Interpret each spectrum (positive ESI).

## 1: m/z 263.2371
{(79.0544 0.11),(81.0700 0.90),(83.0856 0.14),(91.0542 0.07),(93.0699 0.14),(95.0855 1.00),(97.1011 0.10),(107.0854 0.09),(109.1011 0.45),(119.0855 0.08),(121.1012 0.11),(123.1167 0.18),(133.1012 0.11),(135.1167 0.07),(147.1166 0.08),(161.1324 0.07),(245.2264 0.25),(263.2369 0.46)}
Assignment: Precursor loses H2O to 245.2264. Ion C18H31O+, likely [M+H-H2O]+ of C18H32O2; structure open. Class: Fatty Acyls. Estimated probability 0.84. RT = 543 s

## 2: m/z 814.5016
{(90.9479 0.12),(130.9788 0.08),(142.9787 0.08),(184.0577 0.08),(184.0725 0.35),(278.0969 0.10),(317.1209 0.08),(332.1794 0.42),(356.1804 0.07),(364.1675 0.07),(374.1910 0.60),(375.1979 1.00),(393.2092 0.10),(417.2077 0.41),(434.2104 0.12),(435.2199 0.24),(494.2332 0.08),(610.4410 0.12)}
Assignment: Not annotated. RT = 546 s

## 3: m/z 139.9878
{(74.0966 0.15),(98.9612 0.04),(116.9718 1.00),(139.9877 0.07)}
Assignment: Likely inorganic or metal-containing ion. A better scan would help confirm this. Estimated probability 0.78. RT = 547 s

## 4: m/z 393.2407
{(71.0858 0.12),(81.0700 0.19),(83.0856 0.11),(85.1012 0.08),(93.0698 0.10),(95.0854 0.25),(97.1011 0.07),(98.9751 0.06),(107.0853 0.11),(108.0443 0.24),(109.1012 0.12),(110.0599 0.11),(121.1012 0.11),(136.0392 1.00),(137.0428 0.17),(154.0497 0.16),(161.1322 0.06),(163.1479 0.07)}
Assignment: Low-mass fragments fit 154.0497 C7H8NO3+, 109.1012 C8H13+, 108.0443 C6H6NO+, 95.0854 C7H11+, 81.0700 C6H9+. Ranked ion formulas (unconfirmed): C18H37N2O5S+ (score 0.10, explains 94%). RT = 553 s

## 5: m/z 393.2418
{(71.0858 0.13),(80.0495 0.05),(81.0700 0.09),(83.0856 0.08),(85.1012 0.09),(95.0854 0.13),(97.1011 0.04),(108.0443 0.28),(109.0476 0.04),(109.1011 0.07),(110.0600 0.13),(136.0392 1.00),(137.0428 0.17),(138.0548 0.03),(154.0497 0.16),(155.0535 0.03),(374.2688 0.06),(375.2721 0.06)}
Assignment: Low-mass fragments fit 154.0497 C7H8NO3+, 110.0600 C6H8NO+, 108.0443 C6H6NO+, 95.0854 C7H11+, 71.0858 C5H11+. Ranked ion formulas (unconfirmed): C18H37N2O5S+ (score 0.09, explains 77%). RT = 554 s

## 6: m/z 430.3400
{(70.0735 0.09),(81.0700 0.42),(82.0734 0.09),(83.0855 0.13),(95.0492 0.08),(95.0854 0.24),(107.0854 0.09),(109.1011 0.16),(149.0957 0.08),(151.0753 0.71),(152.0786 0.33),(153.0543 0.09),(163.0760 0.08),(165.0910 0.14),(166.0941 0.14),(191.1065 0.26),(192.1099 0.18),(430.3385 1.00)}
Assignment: Low-mass fragments fit 165.0910 C10H13O2+, 151.0753 C9H11O2+, 109.1011 C8H13+, 95.0854 C7H11+, 81.0700 C6H9+. RT = 558 s

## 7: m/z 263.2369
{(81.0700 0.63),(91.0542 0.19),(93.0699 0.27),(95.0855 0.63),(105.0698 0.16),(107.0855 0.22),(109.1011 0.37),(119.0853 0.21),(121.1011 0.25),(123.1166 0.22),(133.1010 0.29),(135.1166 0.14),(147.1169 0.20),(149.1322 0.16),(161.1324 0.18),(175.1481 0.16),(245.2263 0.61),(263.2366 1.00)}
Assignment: Precursor loses H2O to 245.2263. The ion is C18H31O+. Class: Fatty Acyls. Estimated probability 1.00. RT = 558 s

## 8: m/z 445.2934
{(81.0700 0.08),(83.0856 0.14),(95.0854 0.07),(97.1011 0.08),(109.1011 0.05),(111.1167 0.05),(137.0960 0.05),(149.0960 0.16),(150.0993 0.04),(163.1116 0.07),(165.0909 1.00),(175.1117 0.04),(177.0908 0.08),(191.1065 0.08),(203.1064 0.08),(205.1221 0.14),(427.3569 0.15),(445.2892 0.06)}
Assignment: Low-mass fragments fit 163.1116 C11H15O+, 149.0960 C10H13O+, 97.1011 C7H13+, 83.0856 C6H11+, 81.0700 C6H9+. Ranked ion formulas (unconfirmed): C27H41O5+ (score 0.26, explains 91%); C25H42NaO5+ (score 0.09, explains 91%). RT = 559 s

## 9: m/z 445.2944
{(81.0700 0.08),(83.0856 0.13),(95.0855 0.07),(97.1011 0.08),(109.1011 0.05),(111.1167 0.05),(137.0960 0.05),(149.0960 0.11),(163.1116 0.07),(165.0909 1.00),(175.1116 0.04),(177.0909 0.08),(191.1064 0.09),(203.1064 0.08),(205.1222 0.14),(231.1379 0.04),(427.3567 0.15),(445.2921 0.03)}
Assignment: Low-mass fragments fit 163.1116 C11H15O+, 149.0960 C10H13O+, 97.1011 C7H13+, 83.0856 C6H11+, 81.0700 C6H9+. Ranked ion formulas (unconfirmed): C27H41O5+ (score 0.87, explains 94%). RT = 560 s

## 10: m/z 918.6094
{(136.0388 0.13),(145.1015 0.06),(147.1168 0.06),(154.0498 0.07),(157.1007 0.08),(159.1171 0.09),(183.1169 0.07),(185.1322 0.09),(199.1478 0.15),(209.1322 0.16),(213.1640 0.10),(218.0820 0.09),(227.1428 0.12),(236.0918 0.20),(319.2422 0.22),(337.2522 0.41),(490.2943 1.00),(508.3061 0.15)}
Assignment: Low-mass fragments fit 159.1171 C12H15+, 157.1007 C12H13+, 154.0498 C7H8NO3+, 147.1168 C11H15+, 145.1015 C11H13+. RT = 562 s

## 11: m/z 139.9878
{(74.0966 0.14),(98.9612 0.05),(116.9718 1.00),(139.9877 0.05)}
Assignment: Likely inorganic or metal-containing ion. A better scan would help confirm this. Estimated probability 0.78. RT = 563 s

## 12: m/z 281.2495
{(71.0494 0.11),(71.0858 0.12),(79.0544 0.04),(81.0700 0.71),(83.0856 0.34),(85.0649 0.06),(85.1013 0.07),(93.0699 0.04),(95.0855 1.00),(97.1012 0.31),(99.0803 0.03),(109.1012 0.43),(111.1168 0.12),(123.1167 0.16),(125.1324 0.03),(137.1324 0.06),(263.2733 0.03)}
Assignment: Low-mass fragments fit 85.1013 C6H13+, 83.0856 C6H11+, 81.0700 C6H9+, 71.0858 C5H11+, 71.0494 C4H7O+. RT = 571 s

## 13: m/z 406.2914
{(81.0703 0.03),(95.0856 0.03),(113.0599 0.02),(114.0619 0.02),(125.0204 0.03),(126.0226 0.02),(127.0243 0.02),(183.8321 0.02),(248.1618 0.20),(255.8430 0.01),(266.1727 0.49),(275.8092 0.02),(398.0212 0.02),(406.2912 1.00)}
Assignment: Low-mass fragments fit 95.0856 C7H11+, 81.0703 C6H9+. RT = 574 s

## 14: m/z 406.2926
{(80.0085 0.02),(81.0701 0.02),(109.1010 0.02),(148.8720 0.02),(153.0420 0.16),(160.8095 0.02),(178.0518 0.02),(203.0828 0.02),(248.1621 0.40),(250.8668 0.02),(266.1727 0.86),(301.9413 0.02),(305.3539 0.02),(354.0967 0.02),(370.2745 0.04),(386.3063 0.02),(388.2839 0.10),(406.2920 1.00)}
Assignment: Ranked ion formulas (unconfirmed): C22H41NNaO4+ (score 0.13, explains 57%). RT = 577 s

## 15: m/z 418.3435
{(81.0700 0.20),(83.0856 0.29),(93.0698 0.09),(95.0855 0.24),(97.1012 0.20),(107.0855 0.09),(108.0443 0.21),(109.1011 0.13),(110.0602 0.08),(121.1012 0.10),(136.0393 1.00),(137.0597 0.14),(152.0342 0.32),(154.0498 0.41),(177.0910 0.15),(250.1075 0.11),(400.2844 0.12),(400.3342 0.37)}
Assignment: Low-mass fragments fit 154.0498 C7H8NO3+, 108.0443 C6H6NO+, 95.0855 C7H11+, 83.0856 C6H11+, 81.0700 C6H9+. Ranked ion formulas (unconfirmed): C23H49NO3P+ (score 0.23, explains 92%). RT = 580 s

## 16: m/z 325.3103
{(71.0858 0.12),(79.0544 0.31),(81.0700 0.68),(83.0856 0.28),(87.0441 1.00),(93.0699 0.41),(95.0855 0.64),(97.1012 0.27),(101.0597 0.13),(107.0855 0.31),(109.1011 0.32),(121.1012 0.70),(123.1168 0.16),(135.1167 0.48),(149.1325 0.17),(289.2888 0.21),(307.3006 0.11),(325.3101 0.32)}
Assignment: Precursor loses H2O to 307.3006, 2 H2O to 289.2888. Main product ions: 95.0855 C7H11+, 87.0441 C4H7O2+, 81.0700 C6H9+. Tentatively the lipid FA 21:1 (C21H40O2, [M+H]+). Estimated probability 0.68. RT = 582 s

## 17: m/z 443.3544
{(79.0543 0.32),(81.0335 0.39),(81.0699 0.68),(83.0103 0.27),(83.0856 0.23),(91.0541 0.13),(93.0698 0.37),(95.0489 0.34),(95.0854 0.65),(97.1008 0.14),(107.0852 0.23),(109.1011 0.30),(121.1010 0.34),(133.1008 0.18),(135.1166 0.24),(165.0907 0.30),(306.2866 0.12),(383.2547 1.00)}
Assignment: Best ion formula, uncertain: C25H48NO5+. What was isolated is the M+1 isotope of that ion. Estimated probability 0.71. RT = 592 s

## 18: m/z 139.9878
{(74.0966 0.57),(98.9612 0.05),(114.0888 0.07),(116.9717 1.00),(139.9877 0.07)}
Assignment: Likely inorganic or metal-containing ion. A better scan would help confirm this. Estimated probability 0.78. RT = 593 s

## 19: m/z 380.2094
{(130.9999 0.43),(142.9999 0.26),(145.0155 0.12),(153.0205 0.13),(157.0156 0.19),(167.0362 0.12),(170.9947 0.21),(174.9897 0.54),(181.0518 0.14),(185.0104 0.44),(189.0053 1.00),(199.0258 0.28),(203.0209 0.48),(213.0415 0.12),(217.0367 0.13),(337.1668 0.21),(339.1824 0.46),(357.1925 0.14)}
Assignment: Likely metal adduct ion. Estimated probability 0.87. RT = 596 s

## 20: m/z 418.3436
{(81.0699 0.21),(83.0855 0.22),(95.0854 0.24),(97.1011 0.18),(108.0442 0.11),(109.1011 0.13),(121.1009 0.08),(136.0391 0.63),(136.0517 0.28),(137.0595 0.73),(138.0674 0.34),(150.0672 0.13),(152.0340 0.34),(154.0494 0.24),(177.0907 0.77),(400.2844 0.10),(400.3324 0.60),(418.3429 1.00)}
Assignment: Precursor loses H2O to 400.3324. Low-mass fragments fit 154.0494 C7H8NO3+, 97.1011 C7H13+, 95.0854 C7H11+, 83.0855 C6H11+, 81.0699 C6H9+. Ranked ion formulas (unconfirmed): C23H49NO3P+ (score 0.16, explains 97%). RT = 596 s

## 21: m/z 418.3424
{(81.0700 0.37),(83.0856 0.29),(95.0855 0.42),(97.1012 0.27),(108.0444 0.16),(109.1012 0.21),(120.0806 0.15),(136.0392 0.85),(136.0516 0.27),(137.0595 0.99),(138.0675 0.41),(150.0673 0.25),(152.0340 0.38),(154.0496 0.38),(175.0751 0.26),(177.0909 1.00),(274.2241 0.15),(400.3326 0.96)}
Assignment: Precursor loses H2O to 400.3326. Ranked ion formulas (unconfirmed): C25H44N3O2+ (score 0.89, explains 86%). If right, neutral C25H43N3O2, [M+H]+. If C25H44N3O2+: peaks explained: 400.3326 C25H42N3O+, 177.0909 C11H13O2+, 137.0595 C8H9O2+. RT = 598 s

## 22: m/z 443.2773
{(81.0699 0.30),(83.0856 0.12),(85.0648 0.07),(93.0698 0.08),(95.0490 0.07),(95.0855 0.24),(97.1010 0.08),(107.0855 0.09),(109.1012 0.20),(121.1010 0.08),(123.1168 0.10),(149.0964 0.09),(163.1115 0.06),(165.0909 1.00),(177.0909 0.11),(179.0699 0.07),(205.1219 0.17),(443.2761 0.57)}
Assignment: Fragments: 165.0909 C10H13O2+, 81.0699 C6H9+. Best ion formula, uncertain: C25H40NaO5+. Estimated probability 0.59. RT = 607 s

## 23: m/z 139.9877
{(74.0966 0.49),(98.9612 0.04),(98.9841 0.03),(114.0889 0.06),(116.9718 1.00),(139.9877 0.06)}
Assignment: Likely inorganic or metal-containing ion. Estimated probability 0.80. RT = 609 s

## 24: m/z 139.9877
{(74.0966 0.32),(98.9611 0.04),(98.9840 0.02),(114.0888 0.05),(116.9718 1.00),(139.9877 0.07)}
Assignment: Likely inorganic or metal-containing ion. Estimated probability 0.80. RT = 624 s

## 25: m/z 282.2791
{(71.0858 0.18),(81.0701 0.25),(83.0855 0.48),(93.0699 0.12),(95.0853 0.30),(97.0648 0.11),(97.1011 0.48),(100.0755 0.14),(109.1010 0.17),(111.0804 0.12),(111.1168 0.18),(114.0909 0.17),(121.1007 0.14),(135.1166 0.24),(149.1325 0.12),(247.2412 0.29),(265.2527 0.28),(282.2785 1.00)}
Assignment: Precursor loses NH3 to 265.2527, H2O + NH3 to 247.2412. Main product ions: 97.1011 C7H13+, 95.0853 C7H11+, 83.0855 C6H11+. Tentatively the lipid FA 18:1 amide (C18H35NO, [M+H]+). Estimated probability 0.52. RT = 631 s

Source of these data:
The study covers: Homo sapiens, Solanum lycopersicum
Mass spectrometer: Q Exactive
Sample: material: mixture of extracts; method: C18-RTshift chromatography, positive mode, Q Exactive; group: mixture percent fecal 1_fecal 2_tomato_serum: 75_0_0_25; extract: 70/30 methanol/water, SPE
Dataset: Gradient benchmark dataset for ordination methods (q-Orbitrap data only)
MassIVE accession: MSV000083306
